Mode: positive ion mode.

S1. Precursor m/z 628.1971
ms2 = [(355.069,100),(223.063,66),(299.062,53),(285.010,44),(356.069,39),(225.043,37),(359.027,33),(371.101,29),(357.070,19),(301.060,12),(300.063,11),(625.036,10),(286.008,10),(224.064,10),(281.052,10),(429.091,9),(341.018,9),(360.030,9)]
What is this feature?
Likely siloxane background ion. Eluted at 9.0 min.

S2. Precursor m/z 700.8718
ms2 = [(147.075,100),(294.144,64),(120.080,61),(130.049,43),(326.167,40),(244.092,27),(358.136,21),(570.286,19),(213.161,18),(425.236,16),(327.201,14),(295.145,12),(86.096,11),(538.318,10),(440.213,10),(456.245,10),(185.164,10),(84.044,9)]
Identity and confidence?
Small ions: 147.075 C5H11N2O3+, 86.096 C5H12N+, 84.044 C4H6NO+. Formula: undetermined. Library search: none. Eluted at 4.5 min.

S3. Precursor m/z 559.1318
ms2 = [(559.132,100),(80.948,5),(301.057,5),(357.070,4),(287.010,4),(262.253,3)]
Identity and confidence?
Likely siloxane background ion. This scan alone may not settle the call. Eluted at 8.4 min.

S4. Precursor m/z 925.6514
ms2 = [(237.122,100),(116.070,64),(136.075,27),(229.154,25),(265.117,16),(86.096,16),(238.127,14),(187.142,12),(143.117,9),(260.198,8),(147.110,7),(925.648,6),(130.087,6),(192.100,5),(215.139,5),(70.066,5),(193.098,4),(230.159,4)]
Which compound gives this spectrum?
Small ions: 116.070 C5H10NO2+, 86.096 C5H12N+. Often a marker: 86.096 (leucine or isoleucine immonium); isomers are possible. Formula: undetermined. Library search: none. Eluted at 4.8 min.

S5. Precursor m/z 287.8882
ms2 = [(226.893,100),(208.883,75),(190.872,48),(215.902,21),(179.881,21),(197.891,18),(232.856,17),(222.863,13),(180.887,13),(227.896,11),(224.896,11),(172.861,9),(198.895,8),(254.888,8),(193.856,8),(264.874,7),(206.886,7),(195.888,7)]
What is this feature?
Likely inorganic or metal-containing ion. Eluted at 12.4 min.

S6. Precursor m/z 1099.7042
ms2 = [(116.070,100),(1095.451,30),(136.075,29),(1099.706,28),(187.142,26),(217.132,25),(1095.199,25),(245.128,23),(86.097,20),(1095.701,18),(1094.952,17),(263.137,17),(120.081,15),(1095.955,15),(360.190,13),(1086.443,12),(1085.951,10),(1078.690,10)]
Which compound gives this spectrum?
Small ions: 116.070 C5H10NO2+, 86.097 C5H12N+. Often a marker: 86.097 (leucine or isoleucine immonium); isomers are possible. Formula: undetermined. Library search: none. Eluted at 4.6 min.

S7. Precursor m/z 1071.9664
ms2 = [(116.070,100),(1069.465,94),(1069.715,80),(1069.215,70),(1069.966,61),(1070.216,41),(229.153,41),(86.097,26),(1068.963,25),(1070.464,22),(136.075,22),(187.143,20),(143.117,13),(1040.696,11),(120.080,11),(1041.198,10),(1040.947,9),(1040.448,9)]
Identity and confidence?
Small ions: 116.070 C5H10NO2+, 86.097 C5H12N+. Often a marker: 86.097 (leucine or isoleucine immonium); isomers are possible. Formula: undetermined. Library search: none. Eluted at 4.7 min.

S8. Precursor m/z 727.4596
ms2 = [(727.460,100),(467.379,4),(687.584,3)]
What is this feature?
Ion formula C37H68NaO12+; adduct and structure open. This ion alone may not settle the call. Eluted at 7.1 min.

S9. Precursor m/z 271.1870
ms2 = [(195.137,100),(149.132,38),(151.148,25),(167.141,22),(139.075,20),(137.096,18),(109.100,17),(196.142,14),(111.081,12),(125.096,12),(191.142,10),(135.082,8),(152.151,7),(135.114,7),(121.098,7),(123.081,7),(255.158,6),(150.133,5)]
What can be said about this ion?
Ranked ion formulas (unconfirmed): C15H27O4+, score 0.20. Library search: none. Eluted at 5.0 min.

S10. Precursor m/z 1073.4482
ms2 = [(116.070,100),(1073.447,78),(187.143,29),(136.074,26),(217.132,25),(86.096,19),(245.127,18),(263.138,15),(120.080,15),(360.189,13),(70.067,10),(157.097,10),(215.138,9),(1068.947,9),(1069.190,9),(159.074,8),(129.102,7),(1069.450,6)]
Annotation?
Small ions: 116.070 C5H10NO2+, 86.096 C5H12N+. Often a marker: 86.096 (leucine or isoleucine immonium); isomers are possible. Formula: undetermined. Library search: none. Eluted at 4.5 min.

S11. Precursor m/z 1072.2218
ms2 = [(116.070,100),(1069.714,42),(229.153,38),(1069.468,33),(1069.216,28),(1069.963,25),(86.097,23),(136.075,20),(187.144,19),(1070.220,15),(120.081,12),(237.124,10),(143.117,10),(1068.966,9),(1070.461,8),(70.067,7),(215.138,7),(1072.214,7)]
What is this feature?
Small ions: 116.070 C5H10NO2+, 86.097 C5H12N+. Often a marker: 86.097 (leucine or isoleucine immonium); isomers are possible. Formula: undetermined. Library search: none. Eluted at 4.8 min.

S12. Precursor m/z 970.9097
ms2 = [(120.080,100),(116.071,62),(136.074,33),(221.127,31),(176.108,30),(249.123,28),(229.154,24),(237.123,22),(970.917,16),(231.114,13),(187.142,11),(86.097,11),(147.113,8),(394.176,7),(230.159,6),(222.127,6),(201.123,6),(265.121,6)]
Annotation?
Small ions: 116.071 C5H10NO2+, 86.097 C5H12N+. Formula: undetermined. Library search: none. Eluted at 5.0 min.

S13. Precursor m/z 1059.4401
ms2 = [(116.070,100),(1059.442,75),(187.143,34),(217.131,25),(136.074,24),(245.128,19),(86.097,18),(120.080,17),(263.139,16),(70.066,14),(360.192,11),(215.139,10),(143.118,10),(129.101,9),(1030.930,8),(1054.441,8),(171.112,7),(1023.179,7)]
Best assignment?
Small ions: 116.070 C5H10NO2+, 86.097 C5H12N+, 70.066 C4H8N+. Often a marker: 86.097 (leucine or isoleucine immonium); isomers are possible. Formula: undetermined. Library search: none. Eluted at 4.6 min.

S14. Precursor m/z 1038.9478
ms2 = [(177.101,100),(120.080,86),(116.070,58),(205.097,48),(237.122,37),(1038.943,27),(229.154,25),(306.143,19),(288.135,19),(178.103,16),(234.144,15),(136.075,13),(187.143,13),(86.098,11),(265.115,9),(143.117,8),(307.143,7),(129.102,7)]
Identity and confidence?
Small ions: 116.070 C5H10NO2+, 86.098 C5H12N+. Formula: undetermined. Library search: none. Eluted at 4.8 min.

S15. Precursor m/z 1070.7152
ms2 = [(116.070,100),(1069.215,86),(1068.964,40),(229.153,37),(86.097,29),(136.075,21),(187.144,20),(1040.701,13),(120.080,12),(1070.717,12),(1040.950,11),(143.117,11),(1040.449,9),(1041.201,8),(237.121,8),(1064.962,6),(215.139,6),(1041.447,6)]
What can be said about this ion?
Precursor loses CH2O to 1040.701. Small ions: 116.070 C5H10NO2+, 86.097 C5H12N+. Often a marker: 86.097 (leucine or isoleucine immonium); isomers are possible. Formula: undetermined. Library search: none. Eluted at 4.7 min.

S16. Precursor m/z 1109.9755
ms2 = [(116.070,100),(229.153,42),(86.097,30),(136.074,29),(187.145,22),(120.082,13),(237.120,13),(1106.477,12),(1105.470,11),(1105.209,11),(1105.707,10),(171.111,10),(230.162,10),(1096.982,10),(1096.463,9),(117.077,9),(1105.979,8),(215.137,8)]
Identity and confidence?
Small ions: 116.070 C5H10NO2+, 86.097 C5H12N+. Often a marker: 86.097 (leucine or isoleucine immonium); isomers are possible. Formula: undetermined. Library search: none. Eluted at 4.7 min.

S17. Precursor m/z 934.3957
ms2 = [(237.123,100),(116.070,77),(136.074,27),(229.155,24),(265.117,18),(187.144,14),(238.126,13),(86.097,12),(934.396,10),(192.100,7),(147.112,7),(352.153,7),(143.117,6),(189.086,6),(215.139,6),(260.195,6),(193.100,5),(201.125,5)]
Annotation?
Small ions: 116.070 C5H10NO2+, 86.097 C5H12N+. Formula: undetermined. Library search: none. Eluted at 4.9 min.

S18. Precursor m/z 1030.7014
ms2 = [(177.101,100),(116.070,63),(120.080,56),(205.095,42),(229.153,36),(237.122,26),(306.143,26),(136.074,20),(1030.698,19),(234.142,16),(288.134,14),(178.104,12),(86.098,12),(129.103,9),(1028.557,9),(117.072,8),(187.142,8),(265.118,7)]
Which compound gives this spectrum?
Small ions: 116.070 C5H10NO2+, 86.098 C5H12N+. Formula: undetermined. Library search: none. Eluted at 4.7 min.

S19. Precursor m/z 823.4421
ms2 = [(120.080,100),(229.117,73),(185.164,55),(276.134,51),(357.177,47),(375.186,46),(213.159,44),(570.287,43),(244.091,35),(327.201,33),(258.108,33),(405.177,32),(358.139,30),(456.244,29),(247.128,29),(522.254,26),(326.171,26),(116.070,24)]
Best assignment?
Small ions: 116.070 C5H10NO2+. Formula: undetermined. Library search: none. Eluted at 4.8 min.

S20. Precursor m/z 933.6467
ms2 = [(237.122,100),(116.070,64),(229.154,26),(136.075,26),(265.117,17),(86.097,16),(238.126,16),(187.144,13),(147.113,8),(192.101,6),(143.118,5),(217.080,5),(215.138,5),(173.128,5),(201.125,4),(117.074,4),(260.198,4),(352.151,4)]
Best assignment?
Small ions: 116.070 C5H10NO2+, 86.097 C5H12N+. Often a marker: 86.097 (leucine or isoleucine immonium); isomers are possible. Formula: undetermined. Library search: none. Eluted at 4.9 min.

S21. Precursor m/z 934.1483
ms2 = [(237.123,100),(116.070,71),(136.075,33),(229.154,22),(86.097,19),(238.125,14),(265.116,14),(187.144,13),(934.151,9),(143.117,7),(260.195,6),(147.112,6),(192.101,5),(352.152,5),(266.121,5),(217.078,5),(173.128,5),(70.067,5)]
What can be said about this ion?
Small ions: 116.070 C5H10NO2+, 86.097 C5H12N+. Often a marker: 86.097 (leucine or isoleucine immonium); isomers are possible. Formula: undetermined. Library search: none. Eluted at 5.0 min.

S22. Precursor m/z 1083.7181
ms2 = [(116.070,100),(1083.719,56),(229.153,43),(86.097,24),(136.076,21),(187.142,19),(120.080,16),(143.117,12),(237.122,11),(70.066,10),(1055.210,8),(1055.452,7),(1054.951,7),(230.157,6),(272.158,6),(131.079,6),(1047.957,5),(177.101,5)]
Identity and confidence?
Small ions: 116.070 C5H10NO2+, 86.097 C5H12N+, 70.066 C4H8N+. Often a marker: 86.097 (leucine or isoleucine immonium); isomers are possible. Formula: undetermined. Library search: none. Eluted at 4.7 min.

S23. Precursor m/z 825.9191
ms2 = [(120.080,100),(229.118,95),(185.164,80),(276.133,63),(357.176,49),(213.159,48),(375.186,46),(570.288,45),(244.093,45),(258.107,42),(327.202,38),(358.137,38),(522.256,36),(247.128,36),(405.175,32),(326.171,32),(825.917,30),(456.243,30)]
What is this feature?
Formula: undetermined. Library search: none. Eluted at 4.8 min.

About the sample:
Species: Solanum tuberosum
Instrument: maXis
Preparation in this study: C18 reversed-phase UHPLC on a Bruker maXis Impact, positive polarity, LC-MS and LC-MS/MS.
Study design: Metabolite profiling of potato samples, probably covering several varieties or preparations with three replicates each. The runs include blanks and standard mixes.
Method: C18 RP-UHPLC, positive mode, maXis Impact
Title: Food potato 2018
Repository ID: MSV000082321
